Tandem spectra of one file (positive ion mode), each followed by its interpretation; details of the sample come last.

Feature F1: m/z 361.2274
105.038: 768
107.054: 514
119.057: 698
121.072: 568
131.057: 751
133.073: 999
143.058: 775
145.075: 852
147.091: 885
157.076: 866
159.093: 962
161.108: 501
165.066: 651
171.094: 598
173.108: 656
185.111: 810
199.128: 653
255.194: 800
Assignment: By mass alone: 157.076 C10H9N2+. Formula: undetermined. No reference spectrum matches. It comes off at 363 s.

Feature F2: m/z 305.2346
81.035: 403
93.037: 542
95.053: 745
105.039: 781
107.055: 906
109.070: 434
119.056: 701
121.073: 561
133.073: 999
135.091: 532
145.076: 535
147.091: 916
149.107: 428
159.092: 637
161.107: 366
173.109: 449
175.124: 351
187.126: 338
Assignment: By mass alone: 161.107 C10H13N2+, 145.076 C9H9N2+. Formula: undetermined. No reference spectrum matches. It comes off at 364 s.

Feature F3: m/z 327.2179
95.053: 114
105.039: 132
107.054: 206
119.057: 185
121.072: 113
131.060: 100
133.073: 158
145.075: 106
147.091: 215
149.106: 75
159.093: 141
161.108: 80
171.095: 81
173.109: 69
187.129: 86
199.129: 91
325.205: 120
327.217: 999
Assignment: By mass alone: 161.108 C10H13N2+, 145.075 C9H9N2+. Formula: undetermined. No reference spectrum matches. It comes off at 366 s.

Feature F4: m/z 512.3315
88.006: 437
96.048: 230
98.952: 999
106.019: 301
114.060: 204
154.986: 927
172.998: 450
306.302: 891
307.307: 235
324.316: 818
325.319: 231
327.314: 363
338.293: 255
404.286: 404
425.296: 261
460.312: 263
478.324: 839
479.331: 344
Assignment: Formula: undetermined. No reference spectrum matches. It comes off at 367 s.

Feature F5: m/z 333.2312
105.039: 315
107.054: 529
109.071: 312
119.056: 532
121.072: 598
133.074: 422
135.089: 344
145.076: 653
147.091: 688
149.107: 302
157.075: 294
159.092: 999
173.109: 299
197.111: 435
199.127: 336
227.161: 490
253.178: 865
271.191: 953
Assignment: By mass alone: 149.107 C9H13N2+, 145.076 C9H9N2+. Formula: undetermined. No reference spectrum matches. It comes off at 367 s.

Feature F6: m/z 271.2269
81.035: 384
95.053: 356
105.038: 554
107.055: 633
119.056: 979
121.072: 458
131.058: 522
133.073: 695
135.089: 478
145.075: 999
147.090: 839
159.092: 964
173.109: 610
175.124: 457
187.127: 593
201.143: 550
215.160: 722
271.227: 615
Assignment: Formula: undetermined. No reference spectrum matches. It comes off at 368 s.

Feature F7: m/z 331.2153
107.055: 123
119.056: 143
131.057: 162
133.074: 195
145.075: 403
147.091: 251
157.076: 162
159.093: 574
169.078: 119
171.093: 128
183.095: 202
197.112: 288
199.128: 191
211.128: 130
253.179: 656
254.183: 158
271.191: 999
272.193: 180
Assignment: By mass alone: 157.076 C10H9N2+. Formula: undetermined. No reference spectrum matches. It comes off at 369 s.

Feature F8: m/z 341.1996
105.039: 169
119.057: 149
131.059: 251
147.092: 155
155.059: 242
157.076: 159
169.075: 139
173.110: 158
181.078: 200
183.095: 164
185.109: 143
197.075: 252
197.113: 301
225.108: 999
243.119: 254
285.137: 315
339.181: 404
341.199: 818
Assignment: Losses from the precursor: C4H8 to 285.137. By mass alone: 157.076 C10H9N2+. Formula: undetermined. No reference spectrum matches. It comes off at 369 s.

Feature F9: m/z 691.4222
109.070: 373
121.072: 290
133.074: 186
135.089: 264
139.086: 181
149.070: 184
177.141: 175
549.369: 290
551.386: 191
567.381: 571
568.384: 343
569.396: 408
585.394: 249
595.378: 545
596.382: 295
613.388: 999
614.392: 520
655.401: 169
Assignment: Ion formula probably C42H59O8+. This scan alone may not settle the call. It comes off at 372 s.

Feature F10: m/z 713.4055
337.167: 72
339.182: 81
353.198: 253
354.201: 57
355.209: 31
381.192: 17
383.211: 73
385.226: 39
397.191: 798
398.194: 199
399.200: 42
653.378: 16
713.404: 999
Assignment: Ion formula probably C42H58NaO8+. This ion alone may not settle the call. It comes off at 373 s.

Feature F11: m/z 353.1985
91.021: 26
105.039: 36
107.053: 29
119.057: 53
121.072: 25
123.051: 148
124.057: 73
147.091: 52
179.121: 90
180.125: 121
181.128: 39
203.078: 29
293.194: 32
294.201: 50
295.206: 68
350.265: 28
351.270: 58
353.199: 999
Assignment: Formula: undetermined. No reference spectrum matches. It comes off at 373 s.

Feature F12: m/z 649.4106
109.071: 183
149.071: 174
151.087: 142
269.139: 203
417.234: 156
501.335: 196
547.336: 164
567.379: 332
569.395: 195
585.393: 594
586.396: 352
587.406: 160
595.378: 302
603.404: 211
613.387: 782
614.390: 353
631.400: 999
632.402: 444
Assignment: Ion formula probably C40H57O7+. It comes off at 377 s.

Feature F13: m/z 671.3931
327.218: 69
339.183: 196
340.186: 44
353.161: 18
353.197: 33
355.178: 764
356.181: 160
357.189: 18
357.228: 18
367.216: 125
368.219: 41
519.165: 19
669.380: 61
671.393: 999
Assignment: Ion formula probably C40H56NaO7+. This ion alone may not settle the call. It comes off at 377 s.

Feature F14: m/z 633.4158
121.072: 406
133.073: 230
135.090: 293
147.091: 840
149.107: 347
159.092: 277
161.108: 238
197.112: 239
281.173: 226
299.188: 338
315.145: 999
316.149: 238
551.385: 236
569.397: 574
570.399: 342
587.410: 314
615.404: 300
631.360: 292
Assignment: Losses from the precursor: H2O to 615.404, CH2O2 to 587.410, CH2O2 + H2O to 569.397. By mass alone: 149.107 C9H13N2+. Formula: undetermined. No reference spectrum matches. It comes off at 385 s.

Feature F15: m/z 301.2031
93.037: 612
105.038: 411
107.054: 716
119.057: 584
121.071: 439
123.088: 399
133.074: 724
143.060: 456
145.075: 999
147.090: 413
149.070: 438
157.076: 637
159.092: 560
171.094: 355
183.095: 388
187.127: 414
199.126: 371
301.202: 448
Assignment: By mass alone: 157.076 C10H9N2+, 143.060 C9H7N2+. Formula: undetermined. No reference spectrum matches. It comes off at 385 s.

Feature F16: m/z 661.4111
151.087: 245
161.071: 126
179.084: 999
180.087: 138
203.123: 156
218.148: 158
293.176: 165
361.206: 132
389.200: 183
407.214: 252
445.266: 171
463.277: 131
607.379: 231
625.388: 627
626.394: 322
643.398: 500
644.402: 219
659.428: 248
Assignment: Losses from the precursor: H2O to 643.398, 2 H2O to 625.388, 3 H2O to 607.379. By mass alone: 151.087 C8H11N2O+. Formula: undetermined. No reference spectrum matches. It comes off at 389 s.

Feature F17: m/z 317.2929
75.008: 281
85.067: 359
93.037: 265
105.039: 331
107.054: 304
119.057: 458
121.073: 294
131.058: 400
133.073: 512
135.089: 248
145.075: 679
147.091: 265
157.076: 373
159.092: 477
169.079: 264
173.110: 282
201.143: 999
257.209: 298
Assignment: Formula: undetermined. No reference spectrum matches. It comes off at 391 s.

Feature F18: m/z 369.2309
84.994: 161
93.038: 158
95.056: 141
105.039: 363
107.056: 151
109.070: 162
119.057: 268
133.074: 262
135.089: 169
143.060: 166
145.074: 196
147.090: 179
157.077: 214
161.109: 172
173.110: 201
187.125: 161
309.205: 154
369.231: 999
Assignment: By mass alone: 143.060 C9H7N2+. Formula: undetermined. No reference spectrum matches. It comes off at 399 s.

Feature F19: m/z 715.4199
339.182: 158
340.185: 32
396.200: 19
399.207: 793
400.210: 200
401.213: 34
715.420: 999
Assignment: Ion formula probably C42H60NaO8+. This ion alone may not settle the call. It comes off at 402 s.

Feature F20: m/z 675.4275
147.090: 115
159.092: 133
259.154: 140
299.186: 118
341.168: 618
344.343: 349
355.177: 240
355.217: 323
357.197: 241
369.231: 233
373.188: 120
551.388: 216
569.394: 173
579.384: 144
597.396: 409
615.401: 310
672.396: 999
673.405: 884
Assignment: C42H59O7+; most likely C42H58O7 as [M+H]+. No structure assigned. It comes off at 404 s.

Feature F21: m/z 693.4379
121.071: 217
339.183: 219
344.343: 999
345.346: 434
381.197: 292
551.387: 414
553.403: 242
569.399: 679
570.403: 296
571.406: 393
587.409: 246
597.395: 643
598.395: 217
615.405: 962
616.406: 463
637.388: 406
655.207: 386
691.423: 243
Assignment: C42H61O8+; most likely C42H60O8 as [M+H]+. No structure assigned. It comes off at 406 s.

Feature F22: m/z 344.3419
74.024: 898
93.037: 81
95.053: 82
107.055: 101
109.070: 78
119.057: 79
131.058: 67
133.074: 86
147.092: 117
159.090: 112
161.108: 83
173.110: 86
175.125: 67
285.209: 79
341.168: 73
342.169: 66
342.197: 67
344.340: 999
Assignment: By mass alone: 74.024 C2H4NO2+. Formula: undetermined. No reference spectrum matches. It comes off at 406 s.

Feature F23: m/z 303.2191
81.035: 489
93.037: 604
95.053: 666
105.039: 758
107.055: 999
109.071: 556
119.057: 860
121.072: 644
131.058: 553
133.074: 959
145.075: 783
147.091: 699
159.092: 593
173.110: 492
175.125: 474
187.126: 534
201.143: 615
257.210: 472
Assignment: Formula: undetermined. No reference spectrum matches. It comes off at 408 s.

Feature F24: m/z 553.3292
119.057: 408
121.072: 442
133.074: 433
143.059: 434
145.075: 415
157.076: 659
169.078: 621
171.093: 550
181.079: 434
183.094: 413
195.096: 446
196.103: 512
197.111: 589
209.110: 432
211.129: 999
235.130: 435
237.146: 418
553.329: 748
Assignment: By mass alone: 157.076 C10H9N2+. Formula: undetermined. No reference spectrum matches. It comes off at 410 s.

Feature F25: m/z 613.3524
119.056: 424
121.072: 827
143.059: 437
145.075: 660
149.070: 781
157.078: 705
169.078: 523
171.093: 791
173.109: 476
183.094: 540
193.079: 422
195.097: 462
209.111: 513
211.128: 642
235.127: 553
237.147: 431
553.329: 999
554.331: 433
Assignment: Losses from the precursor: C2H4O2 to 553.329. Formula: undetermined. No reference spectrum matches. It comes off at 412 s.

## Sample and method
Organism or sample type: Sarcophyton glaucum
Acquired on: maXis
Preparation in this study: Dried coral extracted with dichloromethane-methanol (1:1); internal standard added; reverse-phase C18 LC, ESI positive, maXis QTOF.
Genotype: clade F
Method: C18 reverse phase, ESI positive, maXis
Material: soft coral tissue, dried
Latitude and longitude as deposited: 7.27 N, 134.53 E
Extract: dichloromethane-methanol (1:1)
Data set: Sarcophyton coral samples from Palau
MassIVE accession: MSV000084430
